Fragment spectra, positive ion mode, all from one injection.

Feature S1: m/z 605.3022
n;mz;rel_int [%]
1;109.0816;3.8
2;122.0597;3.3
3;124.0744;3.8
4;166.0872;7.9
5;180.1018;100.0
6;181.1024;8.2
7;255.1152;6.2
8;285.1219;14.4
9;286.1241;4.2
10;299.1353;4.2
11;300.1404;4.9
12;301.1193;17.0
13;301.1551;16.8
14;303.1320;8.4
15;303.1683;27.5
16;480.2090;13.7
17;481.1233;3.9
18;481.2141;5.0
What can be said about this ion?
Likely formula C33H40N4O7 ([M+H]+, ion C33H41N4O7+). Likely class: Tetrapyrroles and derivatives. Observed at 278 s.
Assigned peaks: 166.0872 = C9H12NO2+ | 180.1018 = C10H14NO2+ | 285.1219 = C16H17N2O3+ | 300.1404 = C14H22NO6+ | 303.1320 = C16H19N2O4+ | 303.1683 = C17H23N2O3+

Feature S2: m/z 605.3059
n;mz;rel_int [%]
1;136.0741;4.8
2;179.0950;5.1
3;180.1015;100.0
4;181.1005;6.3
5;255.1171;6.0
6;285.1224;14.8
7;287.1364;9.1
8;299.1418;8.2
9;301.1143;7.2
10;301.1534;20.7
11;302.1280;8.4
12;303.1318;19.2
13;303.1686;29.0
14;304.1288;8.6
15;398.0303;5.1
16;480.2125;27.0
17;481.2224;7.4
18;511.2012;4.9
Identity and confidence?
Likely formula C33H40N4O7 ([M+H]+, ion C33H41N4O7+). Likely class: Tetrapyrroles and derivatives. A better scan would help confirm this. Observed at 279 s.
Assigned peaks: 136.0741 = C8H10NO+ | 180.1015 = C10H14NO2+ | 181.1005 = C14H13+ | 299.1418 = C22H19O+ | 301.1534 = C17H21N2O3+ | 302.1280 = C19H16N3O+ | 303.1686 = C17H23N2O3+ | 481.2224 = C28H33O7+

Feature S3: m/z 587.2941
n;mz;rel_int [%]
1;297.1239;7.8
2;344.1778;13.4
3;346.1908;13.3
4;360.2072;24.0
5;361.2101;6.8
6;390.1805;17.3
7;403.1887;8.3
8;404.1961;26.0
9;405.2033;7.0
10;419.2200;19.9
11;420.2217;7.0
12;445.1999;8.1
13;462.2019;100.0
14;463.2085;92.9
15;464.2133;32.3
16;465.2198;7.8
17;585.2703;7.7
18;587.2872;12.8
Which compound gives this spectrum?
Ion formula probably C33H39N4O6+. Likely class: Tetrapyrroles and derivatives. Observed at 284 s.
Candidates for C33H38N4O6 [M+H]+, with the chance of each: C=CC1=C(C)C(=O)NC1=CC1=NC(=Cc2[nH]c(CC3NC(=O)C(CC)=C3C)c(C)c2CCC(=O)O)C(CCC(=O)O)=C1C (in silico), p=0.10 | something else, p=0.90
Assigned peaks: 346.1908 = C22H24N3O+ | 445.1999 = C28H29O5+ | 463.2085 = C28H31O6+ | 587.2872 = precursor

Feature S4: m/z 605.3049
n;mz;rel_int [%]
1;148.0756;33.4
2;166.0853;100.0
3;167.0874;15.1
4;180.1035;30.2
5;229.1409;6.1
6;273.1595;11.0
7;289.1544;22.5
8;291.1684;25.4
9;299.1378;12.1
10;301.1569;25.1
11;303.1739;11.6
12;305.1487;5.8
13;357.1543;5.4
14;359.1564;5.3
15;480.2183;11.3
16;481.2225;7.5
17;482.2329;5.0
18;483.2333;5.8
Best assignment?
Likely formula C33H40N4O7 ([M+H]+, ion C33H41N4O7+). Likely class: Tetrapyrroles and derivatives. A better scan would help confirm this. Observed at 287 s.
Assigned peaks: 148.0756 = C9H10NO+ | 166.0853 = C9H12NO2+ | 291.1684 = C16H23N2O3+ | 299.1378 = C17H19N2O3+ | 301.1569 = C22H21O+ | 303.1739 = C22H23O+ | 480.2183 = C31H30NO4+ | 481.2225 = C28H33O7+ | 482.2329 = C31H32NO4+

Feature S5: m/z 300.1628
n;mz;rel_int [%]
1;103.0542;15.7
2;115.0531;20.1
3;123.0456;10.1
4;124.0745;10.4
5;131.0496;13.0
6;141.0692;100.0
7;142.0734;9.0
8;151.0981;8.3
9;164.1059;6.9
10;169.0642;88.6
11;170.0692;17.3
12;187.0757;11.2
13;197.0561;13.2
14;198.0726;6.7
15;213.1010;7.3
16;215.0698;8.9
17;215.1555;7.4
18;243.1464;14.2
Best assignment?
[M+H]+ of C18H21NO3; best candidate, uncertain: O=C(C=CC=CC=Cc1ccc(O)c(O)c1)N1CCCCC1. A better scan would help confirm this. Observed at 289 s.
Candidates for C18H21NO3 [M+H]+, with the chance of each: O=C(C=CC=CC=Cc1ccc(O)c(O)c1)N1CCCCC1, p=0.62 | something else, p=0.38
Assigned peaks: 103.0542 = C8H7+ | 115.0531 = C9H7+ | 124.0745 = C7H10NO+ | 131.0496 = C9H7O+ | 141.0692 = C11H9+ | 164.1059 = C10H14NO+ | 169.0642 = C12H9O+ | 187.0757 = C12H11O2+ | 215.0698 = C13H11O3+

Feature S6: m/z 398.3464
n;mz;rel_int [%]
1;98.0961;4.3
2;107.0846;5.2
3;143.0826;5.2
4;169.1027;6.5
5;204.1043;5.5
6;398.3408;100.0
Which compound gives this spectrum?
Ion formula probably C27H44NO+. A better scan would help confirm this. Observed at 295 s.

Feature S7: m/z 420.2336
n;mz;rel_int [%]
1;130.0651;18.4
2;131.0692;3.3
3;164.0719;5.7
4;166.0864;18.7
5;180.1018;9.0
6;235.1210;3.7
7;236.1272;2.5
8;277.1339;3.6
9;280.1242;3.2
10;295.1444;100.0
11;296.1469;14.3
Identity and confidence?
Ion formula probably C25H30N3O3+. Observed at 304 s.
Assigned peaks: 130.0651 = C9H8N+ | 166.0864 = C9H12NO2+ | 180.1018 = C10H14NO2+

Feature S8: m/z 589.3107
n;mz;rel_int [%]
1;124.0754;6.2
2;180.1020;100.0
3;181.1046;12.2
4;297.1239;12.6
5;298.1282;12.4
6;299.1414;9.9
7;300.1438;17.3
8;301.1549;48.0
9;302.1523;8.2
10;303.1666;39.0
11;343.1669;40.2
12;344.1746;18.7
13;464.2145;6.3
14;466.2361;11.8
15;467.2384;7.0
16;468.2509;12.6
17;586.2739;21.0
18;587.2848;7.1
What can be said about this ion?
Likely formula C33H40N4O6 ([M+H]+, ion C33H41N4O6+). Likely class: Tetrapyrroles and derivatives. A better scan would help confirm this. Observed at 317 s.
Candidates for C33H40N4O6 [M+H]+, with the chance of each: C=CC1=C(C)C(Cc2[nH]c(Cc3[nH]c(CC4NC(=O)C(C)=C4C=C)c(C)c3CCC(=O)O)c(CCC(=O)O)c2C)NC1=O, p=0.32 | something else, p=0.68
Assigned peaks: 124.0754 = C7H10NO+ | 180.1020 = C10H14NO2+ | 298.1282 = C14H20NO6+ | 299.1414 = C22H19O+ | 300.1438 = C14H22NO6+ | 302.1523 = C21H20NO+ | 344.1746 = C22H22N3O+

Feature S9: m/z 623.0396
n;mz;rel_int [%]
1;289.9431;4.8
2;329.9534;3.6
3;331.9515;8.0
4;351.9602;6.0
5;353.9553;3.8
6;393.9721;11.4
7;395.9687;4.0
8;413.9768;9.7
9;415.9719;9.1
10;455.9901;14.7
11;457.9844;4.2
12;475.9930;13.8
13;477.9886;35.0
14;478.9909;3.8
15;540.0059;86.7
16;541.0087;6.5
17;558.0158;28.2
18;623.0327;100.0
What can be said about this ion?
Likely inorganic or metal-containing ion. A better scan would help confirm this. Observed at 350 s.

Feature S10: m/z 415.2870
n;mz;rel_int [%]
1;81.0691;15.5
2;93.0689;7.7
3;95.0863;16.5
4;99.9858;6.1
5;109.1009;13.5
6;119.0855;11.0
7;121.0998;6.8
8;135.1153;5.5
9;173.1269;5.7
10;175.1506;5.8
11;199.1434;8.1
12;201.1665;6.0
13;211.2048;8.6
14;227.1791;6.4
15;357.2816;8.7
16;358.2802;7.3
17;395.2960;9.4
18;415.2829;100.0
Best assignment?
[M+Na]+ of C24H40O4; probably ChenoDeoxyCholic acid, CC(CCC(=O)O)C1CCC2C3C(O)CC4CC(O)CCC4(C)C3CCC12C or a near isomer. A better scan would help confirm this. Observed at 357 s.
Candidates for C24H40O4 [M+Na]+, with the chance of each: Deoxycholic acid, CC(CCC(=O)O)C1CCC2C3CCC4CC(O)CCC4(C)C3CC(O)C12C, p=0.30 | ChenoDeoxyCholic acid, CC(CCC(=O)O)C1CCC2C3C(O)CC4CC(O)CCC4(C)C3CCC12C, p=0.05 | CC(CCC(=O)O)C1CCC2C3CCC4CC(O)CCC4(C)C3C(O)CC12C, p=0.04 | something else, p=0.61
Assigned peaks: 81.0691 = C6H9+ | 95.0863 = C7H11+ | 109.1009 = C8H13+ | 119.0855 = C9H11+ | 211.2048 = C14H27O+ | 227.1791 = C17H23+ | 415.2829 = precursor

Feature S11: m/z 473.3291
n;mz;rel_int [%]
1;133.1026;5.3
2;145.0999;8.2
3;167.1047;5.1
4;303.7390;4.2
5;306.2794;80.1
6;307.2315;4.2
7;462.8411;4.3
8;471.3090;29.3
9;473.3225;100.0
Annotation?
Ion formula probably C27H46NaO5+. A better scan would help confirm this. Observed at 366 s.

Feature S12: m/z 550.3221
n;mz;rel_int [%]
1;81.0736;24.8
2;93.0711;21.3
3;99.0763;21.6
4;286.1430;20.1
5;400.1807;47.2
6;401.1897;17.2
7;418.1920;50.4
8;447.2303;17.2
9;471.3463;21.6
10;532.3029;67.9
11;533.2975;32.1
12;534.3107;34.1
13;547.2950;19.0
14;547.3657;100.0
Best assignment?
The ion is C31H45NNaO6+. A better scan would help confirm this. Observed at 371 s.

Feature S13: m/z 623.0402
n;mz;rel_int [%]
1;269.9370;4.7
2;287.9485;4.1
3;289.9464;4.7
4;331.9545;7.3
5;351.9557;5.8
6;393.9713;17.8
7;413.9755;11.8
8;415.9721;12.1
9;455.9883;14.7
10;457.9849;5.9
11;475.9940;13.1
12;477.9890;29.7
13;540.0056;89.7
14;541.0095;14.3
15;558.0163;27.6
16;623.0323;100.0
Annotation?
Likely inorganic or metal-containing ion. A better scan would help confirm this. Observed at 381 s.

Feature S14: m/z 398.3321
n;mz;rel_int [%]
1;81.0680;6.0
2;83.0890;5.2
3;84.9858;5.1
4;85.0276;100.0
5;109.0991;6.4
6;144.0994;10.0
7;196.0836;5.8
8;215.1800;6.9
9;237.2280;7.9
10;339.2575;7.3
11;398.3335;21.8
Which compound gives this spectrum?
Ion formula probably C23H44NO4+. Observed at 381 s.
Assigned peaks: 81.0680 = C6H9+ | 85.0276 = C4H5O2+ | 109.0991 = C8H13+ | 144.0994 = C7H14NO2+ | 215.1800 = C16H23+

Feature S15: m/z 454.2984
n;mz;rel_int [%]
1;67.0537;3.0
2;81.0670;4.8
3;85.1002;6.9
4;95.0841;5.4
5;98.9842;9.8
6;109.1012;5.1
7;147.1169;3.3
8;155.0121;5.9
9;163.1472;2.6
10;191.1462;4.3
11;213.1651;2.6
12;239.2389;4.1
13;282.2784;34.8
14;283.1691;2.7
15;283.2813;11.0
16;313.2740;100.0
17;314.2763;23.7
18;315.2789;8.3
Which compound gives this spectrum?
Likely the lipid LPE 16:0 (C21H44NO7P, [M+H]+). Observed at 387 s.
Assigned peaks: 85.1002 = C6H13+ | 95.0841 = C7H11+ | 98.9842 = H4O4P+ | 109.1012 = C8H13+ | 282.2784 = C18H36NO+ | 313.2740 = C19H37O3+

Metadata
Species: Homo sapiens
Instrument: maXis
Preparation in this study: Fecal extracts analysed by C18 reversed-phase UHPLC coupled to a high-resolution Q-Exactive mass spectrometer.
Material: feces
Clinical group: Crohn's disease
Project: IBD Severity Part 2 Human Samples
Tags: Human, IBD, Fecal, Serum
